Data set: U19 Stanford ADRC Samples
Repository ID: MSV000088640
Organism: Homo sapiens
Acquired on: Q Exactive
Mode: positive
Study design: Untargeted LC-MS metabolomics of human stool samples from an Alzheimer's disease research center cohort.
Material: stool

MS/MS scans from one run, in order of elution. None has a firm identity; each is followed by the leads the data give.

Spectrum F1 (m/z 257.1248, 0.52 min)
    '70.0655' '14' C4H8N+
    '72.0811' '8' C4H10N+
    '81.0337' '5' C5H5O+
    '82.0653' '6' C5H8N+
    '84.0446' '5' C4H6NO+
    '84.0810' '16' C5H10N+
    '86.0602' '4' C4H8NO+
    '86.0966' '14' C5H12N+
    '98.0603' '5' C5H8NO+
    '99.0442' '4' C5H7O2+
    '100.0758' '7' C5H10NO+
    '114.0552' '4' C5H8NO2+
    '114.0916' '22' C6H12NO+
    '114.1280' '17' C7H16N+
    '115.0869' '7' C5H11N2O+
    '116.0708' '6' C5H10NO2+
    '126.0553' '4' C6H8NO2+
    '128.0709' '5' C6H10NO2+
    '130.0866' '7' C6H12NO2+
    '141.0663' '5' C6H9N2O2+
    '142.0866' '4' C7H12NO2+
    '149.0712' '7' C8H9N2O+
    '152.0709' '5' C8H10NO2+
    '166.0865' '4' C9H12NO2+ (CH5N3O2 lost)
    '169.0608' '7' C7H9N2O3+ (C3H8N2O lost)
    '179.0817' '5' C9H11N2O2+ (CH6N2O2 lost)
    '193.0976' '4'
    '194.0818' '5'
    '197.1038' '14' C8H13N4O2+ (C2H4O2 lost)
    '203.0820' '9'
    '206.0449' '5'
    '212.1286' '16'
    '221.0918' '6'
    '239.1025' '20'
    '240.1236' '5'
    '257.1249' '100' precursor
-> Ion C10H17N4O4+, likely [M+H]+ of C10H16N4O4; structure open. This scan alone may not settle the call. (p = 0.78)

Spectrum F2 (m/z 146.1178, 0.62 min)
    '55.0548' '9' C4H7+ (C3H9NO2 lost)
    '58.0656' '2' C3H8N+ (C4H8O2 lost)
    '60.0449' '4' C2H6NO+ (C5H10O lost)
    '60.0813' '24' C3H10N+ (C4H6O2 lost)
    '64.9276' '3'
    '69.0702' '7' C5H9+ (C2H7NO2 lost)
    '72.0447' '8' C3H6NO+ (C4H10O lost)
    '72.0811' '8' C4H10N+ (C3H6O2 lost)
    '83.0493' '4' C5H7O+ (C2H9NO lost)
    '84.0445' '23' C4H6NO+ (C3H10O lost)
    '84.0809' '37' C5H10N+ (C2H6O2 lost)
    '85.0649' '2' C5H9O+ (C2H7NO lost)
    '86.0602' '4' C4H8NO+ (C3H8O lost)
    '86.0966' '51' C5H12N+ (C2H4O2 lost)
    '87.0442' '43' C4H7O2+ (C3H9N lost)
    '87.0805' '2' C5H11O+ (C2H5NO lost)
    '87.0999' '6'
    '88.0392' '2'
    '88.0476' '2'
    '90.0550' '2'
    '100.0758' '2' C5H10NO+ (C2H6O lost)
    '100.1122' '4' C6H14N+ (CH2O2 lost)
    '101.0598' '25' C5H9O2+ (C2H7N lost)
    '102.0551' '6' C4H8NO2+ (C3H8 lost)
    '102.0632' '2'
    '104.0708' '2'
    '104.1071' '6' C5H14NO+ (C2H2O lost)
    '105.9539' '5'
    '112.1124' '2'
    '123.9646' '19'
    '128.0708' '2'
    '128.1073' '39' C7H14NO+ (H2O lost)
    '129.1105' '6'
    '130.0502' '9'
    '130.0865' '17' C6H12NO2+ (CH4 lost)
    '146.1178' '100' precursor
-> Ion formula C7H16NO2+; adduct and structure open. This scan alone may not settle the call. (p = 0.97)

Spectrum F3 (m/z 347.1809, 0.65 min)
    '70.0655' '4' C4H8N+
    '72.0811' '8' C4H10N+
    '74.0604' '3'
    '84.0810' '7' C5H10N+
    '86.0966' '42' C5H12N+
    '88.0395' '4' C3H6NO2+
    '102.0552' '3'
    '116.0708' '11' C5H10NO2+
    '120.0658' '13' C4H10NO3+
    '130.0502' '3'
    '138.0918' '3'
    '141.1027' '6' C7H13N2O+
    '150.0916' '21' C9H12NO+
    '152.1073' '5' C9H14NO+
    '156.1021' '6' C8H14NO2+
    '168.1020' '8' C9H14NO2+
    '173.1286' '4' C8H17N2O2+
    '183.1133' '10' C9H15N2O2+
    '184.0971' '5' C9H14NO3+
    '186.1129' '51' C9H16NO3+
    '187.1162' '5'
    '194.0817' '3'
    '201.1239' '100' C9H17N2O3+
    '202.1276' '4'
    '204.1232' '8' C9H18NO4+
    '212.0919' '3'
    '215.1393' '8' C10H19N2O3+
    '229.1184' '13' C10H17N2O4+
    '293.1497' '39' C15H21N2O4+ (3 H2O lost)
    '294.1534' '6'
    '295.1656' '4'
    '311.1603' '22' C15H23N2O5+ (2 H2O lost)
    '312.1624' '3'
    '329.1706' '9' C15H25N2O6+ (H2O lost)
    '330.1657' '8'
    '347.1825' '4' precursor
-> Ion C15H27N2O7+, likely [M+H]+ of C15H26N2O7; structure open. (p = 0.70)

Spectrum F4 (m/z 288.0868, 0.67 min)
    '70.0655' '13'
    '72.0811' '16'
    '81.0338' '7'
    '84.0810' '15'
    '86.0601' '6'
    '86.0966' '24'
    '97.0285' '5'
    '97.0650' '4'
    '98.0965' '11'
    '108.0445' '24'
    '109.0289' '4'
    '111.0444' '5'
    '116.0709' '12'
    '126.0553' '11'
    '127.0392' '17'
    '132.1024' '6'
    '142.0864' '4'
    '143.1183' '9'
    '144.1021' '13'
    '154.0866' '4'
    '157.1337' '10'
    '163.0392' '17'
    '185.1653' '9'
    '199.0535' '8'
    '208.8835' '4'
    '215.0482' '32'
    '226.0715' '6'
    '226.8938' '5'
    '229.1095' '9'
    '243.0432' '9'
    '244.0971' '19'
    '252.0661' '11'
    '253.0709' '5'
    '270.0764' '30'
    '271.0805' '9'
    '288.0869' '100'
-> Ion C15H14NO5+, likely [M+H]+ of C15H13NO5; structure open.

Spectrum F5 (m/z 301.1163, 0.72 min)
    '70.0655' '23' C4H8N+
    '72.0811' '21' C4H10N+
    '80.0498' '8' C5H6N+
    '81.0337' '10' C5H5O+
    '84.0445' '8' C4H6NO+
    '84.0810' '17' C5H10N+
    '86.0600' '6' C4H8NO+
    '86.0965' '43' C5H12N+
    '89.0598' '10'
    '99.0441' '8' C5H7O2+
    '111.0442' '7' C6H7O2+
    '114.0915' '9' C6H12NO+
    '116.0708' '59' C5H10NO2+
    '121.0649' '6' C8H9O+
    '121.0887' '8' C8H11N+•
    '126.0554' '6' C6H8NO2+
    '127.0393' '8' C6H7O3+
    '128.0711' '6' C6H10NO2+
    '130.0502' '6' C5H8NO3+
    '130.0867' '7' C6H12NO2+
    '132.0656' '8' C5H10NO3+
    '137.0601' '10' C8H9O2+
    '138.0527' '22' C5H9NNaO2+
    '159.1127' '21' C7H15N2O2+
    '167.0707' '18' C9H11O3+
    '180.0658' '6' C9H10NO3+
    '185.1652' '23'
    '204.0634' '64' C9H11NNaO3+ (C5H7NO lost)
    '213.1604' '6'
    '221.1287' '8' C12H17N2O2+ (C2HNaO2 lost)
    '258.1125' '52'
    '260.0922' '7' C14H14NO4+ (H4NNa lost)
    '266.1015' '8'
    '284.0923' '24'
    '284.1129' '8' C14H17N2NaO3+•
    '301.1151' '100' precursor
-> Tentatively tyrosyl-proline, NC(Cc1ccc(O)cc1)C(=O)N1CCCC1C(=O)O or a related isomer (C14H18N2O4, [M+Na]+). Another ion of the same compound would help confirm this. (p = 0.63)

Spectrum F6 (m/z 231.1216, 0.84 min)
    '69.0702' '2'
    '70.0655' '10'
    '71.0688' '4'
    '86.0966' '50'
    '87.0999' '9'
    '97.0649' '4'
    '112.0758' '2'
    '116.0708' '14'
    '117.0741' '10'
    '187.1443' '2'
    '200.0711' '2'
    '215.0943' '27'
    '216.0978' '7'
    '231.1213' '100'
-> Ion formula C14H16NO2+; adduct and structure open. What was isolated is the M+1 isotope of that ion.

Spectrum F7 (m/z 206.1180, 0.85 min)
    '76.0759' '2'
    '87.0441' '1'
    '93.0700' '1'
    '105.0701' '1'
    '107.0731' '3'
    '111.0806' '2' C7H11O+ (C5H5NO lost)
    '120.0810' '1'
    '123.0443' '1'
    '123.0806' '1'
    '125.0963' '1'
    '134.0603' '2' C8H8NO+ (C4H8O lost)
    '143.0857' '1'
    '146.0603' '41' C9H8NO+ (C3H8O lost)
    '146.0715' '11'
    '147.0748' '1'
    '148.0759' '2'
    '149.0599' '3' C9H9O2+ (C3H7N lost)
    '150.0916' '1'
    '153.0912' '3' C9H13O2+ (C3H3N lost)
    '161.0597' '2'
    '161.1075' '2'
    '162.0550' '18' C9H8NO2+ (C3H8 lost)
    '162.0913' '4' C10H12NO+ (C2H4O lost)
    '171.1017' '2'
    '175.0756' '1'
    '178.0502' '1'
    '179.1181' '1'
    '188.0709' '10'
    '188.0822' '5'
    '189.0744' '1'
    '189.0915' '2' C12H13O2+ (NH3 lost)
    '189.1027' '1'
    '189.1124' '1'
    '190.0502' '2'
    '190.0866' '1'
    '206.1179' '100' precursor
-> Ion C12H16NO2+, likely [M+H]+ of C12H15NO2; structure open. This scan alone may not settle the call. (p = 0.76)

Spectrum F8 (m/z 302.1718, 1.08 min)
    '70.0655' '17' C4H8N+
    '72.0811' '13' C4H10N+
    '81.0336' '5' C5H5O+
    '84.0810' '10' C5H10N+
    '86.0966' '32' C5H12N+
    '87.0552' '4'
    '87.0998' '4'
    '99.0441' '4'
    '113.0710' '5' C5H9N2O+
    '114.0915' '4'
    '116.0708' '100' C5H10NO2+
    '117.0740' '5'
    '122.0602' '4'
    '126.0549' '5' C6H8NO2+
    '126.0915' '4'
    '130.0865' '4'
    '138.0375' '4'
    '140.0708' '5' C7H10NO2+
    '142.0864' '6' C7H12NO2+
    '158.0273' '3'
    '159.1129' '46' C7H15N2O2+
    '184.0432' '17'
    '185.0464' '4'
    '185.1650' '5' C10H21N2O+
    '186.0388' '5'
    '187.1082' '6' C8H15N2O3+
    '199.1808' '6' C11H23N2O+
    '211.1082' '13' C10H15N2O3+ (C3H9NO2 lost)
    '212.1107' '3'
    '213.1594' '4'
    '243.1257' '5'
    '258.1122' '4'
    '269.1133' '6'
    '273.0904' '4'
    '283.1286' '12'
    '302.1749' '4' precursor
-> Best ion formula, uncertain: C13H24N3O5+. Another ion of the same compound would help confirm this. (p = 0.72)

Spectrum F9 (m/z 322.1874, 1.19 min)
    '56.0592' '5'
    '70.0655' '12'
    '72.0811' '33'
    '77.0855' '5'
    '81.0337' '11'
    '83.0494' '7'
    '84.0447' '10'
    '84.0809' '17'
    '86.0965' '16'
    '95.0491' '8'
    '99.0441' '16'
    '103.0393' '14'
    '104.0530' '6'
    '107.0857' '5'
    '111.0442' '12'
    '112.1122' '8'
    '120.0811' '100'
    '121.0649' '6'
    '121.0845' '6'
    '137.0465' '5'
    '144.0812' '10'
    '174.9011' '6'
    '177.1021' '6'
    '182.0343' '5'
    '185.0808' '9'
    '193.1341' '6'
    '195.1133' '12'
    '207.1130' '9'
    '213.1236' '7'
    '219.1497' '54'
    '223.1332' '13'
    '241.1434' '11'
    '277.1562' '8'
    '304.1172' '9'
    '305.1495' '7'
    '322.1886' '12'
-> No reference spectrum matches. Tentative formulas, best first: C15H24N5O3+ 0.45. Fragments with one fitting formula: 137.0465 C5H5N4O+, 121.0649 C8H9O+, 120.0811 C8H10N+, 112.1122 C7H14N+, 111.0442 C6H7O2+, 107.0857 C8H11+, 103.0393 C4H7O3+, 99.0441 C5H7O2+, 95.0491 C6H7O+, 86.0965 C5H12N+, 84.0809 C5H10N+, 84.0447 C4H6NO+, 83.0494 C5H7O+, 81.0337 C5H5O+, 72.0811 C4H10N+, 70.0655 C4H8N+. Commonly read as 120.0811 (phenylalanine immonium), 86.0965 (leucine or isoleucine immonium), 84.0809 (lysine or pipecolate immonium), though other structures fit.

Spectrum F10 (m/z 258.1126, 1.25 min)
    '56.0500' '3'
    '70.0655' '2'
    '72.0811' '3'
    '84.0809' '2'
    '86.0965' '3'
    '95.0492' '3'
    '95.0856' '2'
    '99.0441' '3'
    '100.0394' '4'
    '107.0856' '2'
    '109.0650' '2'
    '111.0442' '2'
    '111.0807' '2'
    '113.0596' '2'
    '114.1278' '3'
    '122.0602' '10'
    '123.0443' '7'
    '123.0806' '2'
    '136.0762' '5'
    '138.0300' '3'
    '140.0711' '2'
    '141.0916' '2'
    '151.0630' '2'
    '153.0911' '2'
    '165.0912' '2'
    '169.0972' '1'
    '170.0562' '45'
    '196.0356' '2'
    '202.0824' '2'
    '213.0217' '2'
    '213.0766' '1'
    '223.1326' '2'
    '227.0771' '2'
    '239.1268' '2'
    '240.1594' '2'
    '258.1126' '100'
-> Best ion formula, uncertain: C15H16NO3+.

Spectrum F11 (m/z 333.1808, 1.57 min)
    '86.0966' '7' C5H12N+
    '144.0811' '100' C10H10N+
    '145.0843' '8'
    '149.0600' '13' C9H9O2+
    '161.1075' '16' C10H13N2+
-> Best ion formula, uncertain: C18H25N2O4+. (p = 0.65)

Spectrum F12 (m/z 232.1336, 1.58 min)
    '74.0603' '11' C3H8NO+
    '81.0337' '7' C5H5O+
    '83.0492' '4' C5H7O+
    '84.9598' '4'
    '85.0650' '3' C5H9O+
    '86.0965' '11' C5H12N+
    '93.0700' '6' C7H9+
    '95.0492' '4' C6H7O+
    '99.0441' '6' C5H7O2+
    '105.0701' '4' C8H9+
    '107.0857' '6' C8H11+
    '109.0649' '6' C7H9O+
    '111.0807' '6' C7H11O+
    '123.0444' '17' C7H7O2+
    '132.1023' '3' C6H14NO2+
    '134.0965' '12' C9H12N+ (C5H6O2 lost)
    '135.0803' '3' C9H11O+ (C5H7NO lost)
    '136.0760' '13' C8H10NO+ (C6H8O lost)
    '137.0603' '6' C8H9O2+ (C6H9N lost)
    '137.0963' '6' C9H13O+ (C5H5NO lost)
    '139.0756' '5' C8H11O2+ (C6H7N lost)
    '151.0757' '8' C9H11O2+ (C5H7N lost)
    '151.0994' '10' C9H13NO+•
    '153.0913' '7' C9H13O2+ (C5H5N lost)
    '155.0704' '45'
    '167.1068' '5' C10H15O2+ (C4H3N lost)
    '169.0861' '11'
    '179.0708' '6'
    '179.1070' '3' C11H15O2+ (C3H3N lost)
    '183.0657' '4'
    '197.0814' '34'
    '197.1175' '4'
    '208.9555' '6'
    '215.0912' '5'
    '216.0659' '4'
    '232.1335' '100' precursor
-> Best ion formula, uncertain: C14H18NO2+. The call may need more than this one scan. (p = 0.80)

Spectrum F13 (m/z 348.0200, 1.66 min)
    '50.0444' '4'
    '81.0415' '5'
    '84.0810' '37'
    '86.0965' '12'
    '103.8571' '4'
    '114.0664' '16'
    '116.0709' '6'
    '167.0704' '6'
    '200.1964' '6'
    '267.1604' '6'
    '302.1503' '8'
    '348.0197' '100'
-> Best ion formula, uncertain: C11H11N5NaO3S2+. Another ion of the same compound would help confirm this.

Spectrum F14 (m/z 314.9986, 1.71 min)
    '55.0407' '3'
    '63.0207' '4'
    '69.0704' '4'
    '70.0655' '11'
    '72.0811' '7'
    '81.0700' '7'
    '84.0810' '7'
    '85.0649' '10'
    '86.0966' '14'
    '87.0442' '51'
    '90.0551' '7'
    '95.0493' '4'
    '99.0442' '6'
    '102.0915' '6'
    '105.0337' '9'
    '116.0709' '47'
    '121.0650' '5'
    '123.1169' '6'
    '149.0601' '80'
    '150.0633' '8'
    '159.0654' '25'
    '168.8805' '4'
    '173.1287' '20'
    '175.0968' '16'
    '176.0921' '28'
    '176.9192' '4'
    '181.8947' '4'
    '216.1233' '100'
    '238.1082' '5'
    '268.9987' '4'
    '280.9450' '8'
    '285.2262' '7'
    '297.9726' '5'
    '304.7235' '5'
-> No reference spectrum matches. No formula scored well. Fragments with one fitting formula: 102.0915 C5H12NO+, 99.0442 C5H7O2+, 90.0551 C3H8NO2+, 87.0442 C4H7O2+, 86.0966 C5H12N+, 85.0649 C5H9O+, 84.0810 C5H10N+, 81.0700 C6H9+, 72.0811 C4H10N+, 70.0655 C4H8N+.

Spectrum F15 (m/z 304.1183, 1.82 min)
    '57.9016' '2'
    '69.0703' '6' C5H9+
    '71.0494' '2' C4H7O+
    '80.9293' '2'
    '81.0337' '4' C5H5O+
    '84.0810' '30' C5H10N+
    '86.0965' '8' C5H12N+
    '90.9768' '12'
    '91.8920' '2'
    '95.0492' '3' C6H7O+
    '99.0442' '4' C5H7O2+
    '101.8856' '2'
    '107.0494' '3' C7H7O+
    '109.0651' '3' C7H9O+
    '109.1016' '2' C8H13+
    '110.0603' '2' C6H8NO+
    '111.1172' '9'
    '116.0707' '2' C5H10NO2+
    '121.9604' '2'
    '125.0964' '2' C8H13O+
    '127.0757' '2' C7H11O2+
    '130.0867' '24' C6H12NO2+
    '132.1023' '2'
    '156.1384' '5'
    '167.0705' '3' C9H11O3+
    '173.1290' '4'
    '174.1492' '4'
    '198.1314' '2'
    '203.0896' '2'
    '240.1949' '2'
    '251.1287' '2'
    '258.2069' '4'
    '264.8726' '2'
    '286.1073' '2' C16H16NO4+ (H2O lost)
    '288.1223' '2'
    '304.1181' '100' precursor
-> Best ion formula, uncertain: C16H18NO5+. (p = 0.57).
Ranked candidates for C16H17NO5 [M+H]+: 2-morpholin-4-ylethyl 2-oxochromene-3-carboxylate, O=C(OCCN1CCOCC1)c1cc2ccccc2oc1=O, p=0.29; other, p=0.71

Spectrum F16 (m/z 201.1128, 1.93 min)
    '67.0546' '3'
    '71.0495' '11' C4H7O+
    '81.0701' '8' C6H9+
    '85.0649' '3'
    '86.0965' '4'
    '93.0699' '6' C7H9+
    '95.0492' '4'
    '95.0856' '16' C7H11+
    '97.0649' '12' C6H9O+
    '99.0442' '100' C5H7O2+
    '100.0475' '6'
    '109.0649' '4' C7H9O+ (C3H8O3 lost)
    '109.1014' '11' C8H13+ (C2H4O4 lost)
    '111.0806' '3'
    '113.0600' '3'
    '115.9795' '3'
    '119.0858' '10' C9H11+ (CH6O4 lost)
    '121.1014' '3'
    '123.0807' '21' C8H11O+ (C2H6O3 lost)
    '125.0600' '22' C7H9O2+ (C3H8O2 lost)
    '127.0757' '22' C7H11O2+ (C3H6O2 lost)
    '131.9745' '8'
    '137.0965' '26' C9H13O+ (CH2O2 + H2O lost)
    '139.0757' '20' C8H11O2+ (C2H6O2 lost)
    '141.0914' '16' C8H13O2+ (C2H4O2 lost)
    '147.0806' '8' C10H11O+ (3 H2O lost)
    '155.1069' '33' C9H15O2+ (CH2O2 lost)
    '156.1102' '3'
    '159.9693' '5'
    '165.0912' '37' C10H13O2+ (2 H2O lost)
    '166.0946' '5'
    '167.0704' '23' C9H11O3+ (CH6O lost)
    '167.1068' '3'
    '183.1020' '64' C10H15O3+ (H2O lost)
    '184.1051' '9'
    '185.0810' '5' C9H13O4+ (CH4 lost)
-> Ion C10H17O4+, likely [M+H]+ of C10H16O4; structure open. (p = 0.89).
Ranked candidates for C10H16O4 [M+H]+: 6,9-dioxo-decanoic acid, CC(=O)CCC(=O)CCCCC(=O)O, p=0.31; other, p=0.69
